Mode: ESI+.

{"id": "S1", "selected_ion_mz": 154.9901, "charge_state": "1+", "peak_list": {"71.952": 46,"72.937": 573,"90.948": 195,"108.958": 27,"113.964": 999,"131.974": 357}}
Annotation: Likely inorganic or metal-containing ion. Observed at 362 s.

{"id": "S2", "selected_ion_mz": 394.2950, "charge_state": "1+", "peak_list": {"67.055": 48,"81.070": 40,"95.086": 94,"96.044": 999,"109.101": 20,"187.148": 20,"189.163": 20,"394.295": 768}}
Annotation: Ion formula probably C23H40NO4+. A better scan would help confirm this. Observed at 350 s.
Peak assignments: 67.055: C5H7+ | 81.070: C6H9+ | 95.086: C7H11+ | 96.044: C5H6NO+ | 394.295: C23H40NO4+ precursor

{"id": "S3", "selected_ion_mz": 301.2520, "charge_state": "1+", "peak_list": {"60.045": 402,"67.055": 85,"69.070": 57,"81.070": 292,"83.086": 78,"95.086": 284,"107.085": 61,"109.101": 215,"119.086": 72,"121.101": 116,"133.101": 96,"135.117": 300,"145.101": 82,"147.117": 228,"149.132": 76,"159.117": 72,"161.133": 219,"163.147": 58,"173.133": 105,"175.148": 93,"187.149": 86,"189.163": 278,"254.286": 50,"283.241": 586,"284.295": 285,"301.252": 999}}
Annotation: Ion formula probably C21H33O+. Observed at 369 s.
Peak assignments: 67.055: C5H7+ | 69.070: C5H9+ | 81.070: C6H9+ | 83.086: C6H11+ | 95.086: C7H11+ | 107.085: C8H11+ | 109.101: C8H13+ | 119.086: C9H11+ | 121.101: C9H13+ | 133.101: C10H13+ | 135.117: C10H15+ | 145.101: C11H13+ | 147.117: C11H15+ | 149.132: C11H17+ | 159.117: C12H15+ | 161.133: C12H17+ | 173.133: C13H17+ | 175.148: C13H19+ | 187.149: C14H19+ | 189.163: C14H21+ | 283.241: C21H31+ loss of H2O | 301.252: C21H33O+ precursor

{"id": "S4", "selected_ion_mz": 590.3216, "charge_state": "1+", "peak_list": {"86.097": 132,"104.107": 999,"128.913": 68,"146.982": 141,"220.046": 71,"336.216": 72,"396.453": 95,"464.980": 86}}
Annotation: Tentatively the lipid LPC 22:6 (C30H50NO7P, [M+Na]+). Observed at 363 s.
Peak assignments: 86.097: C5H12N+ | 104.107: C5H14NO+ | 146.982: C2H5NaO4P+ | 336.216: C19H30NO4+

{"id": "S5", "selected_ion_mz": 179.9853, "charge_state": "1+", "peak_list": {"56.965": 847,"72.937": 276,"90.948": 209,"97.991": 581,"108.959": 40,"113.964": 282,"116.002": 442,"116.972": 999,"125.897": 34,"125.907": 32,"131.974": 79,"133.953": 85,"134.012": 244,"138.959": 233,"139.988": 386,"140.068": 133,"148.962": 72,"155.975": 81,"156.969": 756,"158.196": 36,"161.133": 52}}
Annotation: Likely inorganic or metal-containing ion. Observed at 356 s.

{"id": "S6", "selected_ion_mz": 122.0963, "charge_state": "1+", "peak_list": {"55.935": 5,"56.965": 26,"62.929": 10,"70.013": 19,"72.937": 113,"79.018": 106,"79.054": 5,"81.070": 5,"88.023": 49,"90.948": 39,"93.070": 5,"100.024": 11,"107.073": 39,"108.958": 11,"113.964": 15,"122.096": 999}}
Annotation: Ion formula C8H12N+; adduct and structure open. A better scan would help confirm this. Observed at 370 s.

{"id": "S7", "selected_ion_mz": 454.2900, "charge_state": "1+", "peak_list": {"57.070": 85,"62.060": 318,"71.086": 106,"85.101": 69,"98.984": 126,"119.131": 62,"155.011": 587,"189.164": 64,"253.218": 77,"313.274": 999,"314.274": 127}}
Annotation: By mass alone: 85.101 C6H13+, 71.086 C5H11+, 62.060 C2H8NO+, 57.070 C4H9+. Formula: undetermined. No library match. Observed at 370 s.

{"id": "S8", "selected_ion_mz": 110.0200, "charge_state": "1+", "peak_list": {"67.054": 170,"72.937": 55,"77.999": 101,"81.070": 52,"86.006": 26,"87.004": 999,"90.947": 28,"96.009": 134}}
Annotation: Formula: undetermined. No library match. Observed at 349 s.

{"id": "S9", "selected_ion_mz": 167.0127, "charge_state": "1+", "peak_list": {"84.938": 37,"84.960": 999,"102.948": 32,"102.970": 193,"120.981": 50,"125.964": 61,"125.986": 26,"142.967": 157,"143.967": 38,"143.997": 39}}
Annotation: Likely inorganic or metal-containing ion. Observed at 367 s.

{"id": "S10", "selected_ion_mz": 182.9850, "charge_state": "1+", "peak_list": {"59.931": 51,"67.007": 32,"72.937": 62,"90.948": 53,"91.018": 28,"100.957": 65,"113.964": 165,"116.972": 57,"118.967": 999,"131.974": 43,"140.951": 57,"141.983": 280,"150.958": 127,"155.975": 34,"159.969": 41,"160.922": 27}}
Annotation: Likely inorganic or metal-containing ion. Observed at 353 s.

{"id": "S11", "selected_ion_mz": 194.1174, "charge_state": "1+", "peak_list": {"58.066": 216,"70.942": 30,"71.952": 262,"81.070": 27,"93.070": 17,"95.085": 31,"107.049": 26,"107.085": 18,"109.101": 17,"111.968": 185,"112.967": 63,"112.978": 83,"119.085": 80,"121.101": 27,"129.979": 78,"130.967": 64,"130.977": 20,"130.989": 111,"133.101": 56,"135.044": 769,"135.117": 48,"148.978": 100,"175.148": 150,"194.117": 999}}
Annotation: C11H16NO2+; most likely C11H16NO2 as [M]+. No structure assigned. Observed at 351 s.
Candidates for C11H16NO2 [M]+, with the chance of each: 0.53 (4-carboxyphenyl)methyl-trimethylazanium, C[N+](C)(C)Cc1ccc(C(=O)O)cc1 | 0.47 not listed
Peak assignments: 58.066: C3H8N+ | 95.085: C7H11+ loss of C4H5NO2 | 119.085: C9H11+ loss of C2H5NO2 | 133.101: C10H13+ loss of CH3NO2 | 135.044: C8H7O2+ loss of C3H9N | 135.117: C10H15+ loss of CHNO2 | 194.117: C11H16NO2+ precursor

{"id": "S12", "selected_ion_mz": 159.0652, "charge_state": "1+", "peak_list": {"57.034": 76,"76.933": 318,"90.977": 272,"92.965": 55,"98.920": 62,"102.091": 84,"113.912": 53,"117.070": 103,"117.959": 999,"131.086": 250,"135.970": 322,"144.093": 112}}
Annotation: Likely inorganic or metal-containing ion. A better scan would help confirm this. Observed at 365 s.

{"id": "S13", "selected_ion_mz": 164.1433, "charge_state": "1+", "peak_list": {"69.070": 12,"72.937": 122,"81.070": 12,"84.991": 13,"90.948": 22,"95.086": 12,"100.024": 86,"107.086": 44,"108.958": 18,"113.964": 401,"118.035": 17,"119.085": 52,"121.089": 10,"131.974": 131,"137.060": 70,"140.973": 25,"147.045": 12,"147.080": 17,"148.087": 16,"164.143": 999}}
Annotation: Likely inorganic or metal-containing ion. A better scan would help confirm this. Observed at 364 s.

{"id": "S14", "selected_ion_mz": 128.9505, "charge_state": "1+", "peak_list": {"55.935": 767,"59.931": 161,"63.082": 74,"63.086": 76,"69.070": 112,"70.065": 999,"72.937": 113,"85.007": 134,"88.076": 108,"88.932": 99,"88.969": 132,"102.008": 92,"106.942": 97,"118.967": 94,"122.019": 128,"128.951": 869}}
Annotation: Likely inorganic or metal-containing ion. Observed at 353 s.

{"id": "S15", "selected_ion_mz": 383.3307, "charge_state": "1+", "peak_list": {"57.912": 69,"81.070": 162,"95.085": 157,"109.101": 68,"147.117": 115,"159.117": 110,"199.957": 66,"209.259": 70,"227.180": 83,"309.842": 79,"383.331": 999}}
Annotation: Ion formula C27H43O+; adduct and structure open. Class: Steroids and steroid derivatives. Observed at 364 s.
Candidates, with the chance of each: 0.30 20,22-dihydroxycholesterol, CC(C)CCC(O)C(C)(O)C1CCC2C3CC=C4CC(O)CCC4(C)C3CCC21C as [M+H-2H2O]+ | 0.09 3,5-cholestadien-7-one, CC(C)CCCC(C)C1CCC2C3C(=O)C=C4C=CCCC4(C)C3CCC12C as [M+H]+ | 0.08 25-epoxycholesterol, CC(CCC1OC1(C)C)C1CCC2C3CC=C4CC(O)CCC4(C)C3CCC12C as [M+H-H2O]+ | 0.06 CC1=C(C)C1CC(C)C1CCC2C3CC=C4CC(O)CCC4(C)C3CCC12C as [M+H]+ | 0.03 7alpha,12alpha-dihydroxy-5beta-cholestan-3-one, CC(C)CCCC(C)C1CCC2C3C(O)CC4CC(=O)CCC4(C)C3CC(O)C12C as [M+H-2H2O]+ | 0.44 not listed
Peak assignments: 81.070: C6H9+ | 95.085: C7H11+ | 109.101: C8H13+ | 147.117: C11H15+ | 159.117: C12H15+ | 227.180: C17H23+ | 383.331: C27H43O+ precursor

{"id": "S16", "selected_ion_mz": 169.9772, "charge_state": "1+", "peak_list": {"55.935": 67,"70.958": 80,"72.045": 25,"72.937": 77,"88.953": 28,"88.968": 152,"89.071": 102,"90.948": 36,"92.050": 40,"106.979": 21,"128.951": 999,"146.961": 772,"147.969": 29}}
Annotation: Likely inorganic or metal-containing ion. Observed at 357 s.

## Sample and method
Sample origin: Rattus norvegicus
Acquired on: Q Exactive
Extract: 50% MeOH
Setting: site MI
Method: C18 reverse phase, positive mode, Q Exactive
Material: cecum
Dataset: CMI - SEED - Cecum Metabolomics
